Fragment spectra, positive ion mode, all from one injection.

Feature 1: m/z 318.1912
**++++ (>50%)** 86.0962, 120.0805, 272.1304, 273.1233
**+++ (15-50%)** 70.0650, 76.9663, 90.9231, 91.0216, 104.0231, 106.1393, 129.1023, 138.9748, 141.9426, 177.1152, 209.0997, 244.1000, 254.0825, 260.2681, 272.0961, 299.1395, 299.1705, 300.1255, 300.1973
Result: By mass alone: 129.1023 C6H13N2O+, 86.0962 C5H12N+, 70.0650 C4H8N+. Eluted at 5.2 min.

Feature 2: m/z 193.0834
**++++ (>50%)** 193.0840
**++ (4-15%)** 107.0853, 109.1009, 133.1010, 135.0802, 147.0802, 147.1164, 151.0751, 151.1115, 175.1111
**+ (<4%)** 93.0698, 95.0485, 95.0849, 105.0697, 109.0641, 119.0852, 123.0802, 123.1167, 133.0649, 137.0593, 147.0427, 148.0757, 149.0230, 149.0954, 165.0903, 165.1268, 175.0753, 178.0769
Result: Composition C9H14NaO3+; not identified further. This ion alone may not settle the call. Eluted at 5.4 min.

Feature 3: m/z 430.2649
**++++ (>50%)** 89.0595 [C4H9O2+], 103.0387 [C4H7O3+], 133.0859 [C6H13O3+]
**+++ (15-50%)** 87.0438 [C4H7O2+], 131.0701 [C6H11O3+]
**++ (4-15%)** 86.0961, 91.0572, 98.9839, 107.0698 [C4H11O3+], 129.1020, 147.0655 [C6H11O4+], 163.0967 [C7H15O4+], 175.0963 [C8H15O4+], 177.1123 [C8H17O4+], 360.0299
**+ (<4%)** 72.0807, 103.0754, 120.0806, 121.0857, 167.0553, 361.0267, 412.2228
Result: Tentatively CCOC(=O)COCCOCCOCCOCCOCCOCCOCCO (C18H36O10, [M+NH4]+). Eluted at 5.3 min.
Structure candidates for C18H36O10 [M+NH4]+, most likely first: CCOC(=O)COCCOCCOCCOCCOCCOCCOCCO (68%); COC(=O)CCOCCOCCOCCOCCOCCOCCOCCO (5%); none of these (27%)

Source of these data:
Acquired on: LTQ Orbitrap Elite
Study design: Non-targeted LC-MS/MS of the exometabolome of an Ostreopsis dinoflagellate culture. Supernatant was extracted on PPL cartridges at pH 2 and pH 8 and compared with blanks and a palytoxin standard.
Run type: blank
Study: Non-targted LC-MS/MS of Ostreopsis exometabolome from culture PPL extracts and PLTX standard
Tags: Ostreopsis, DOM, exometabolome
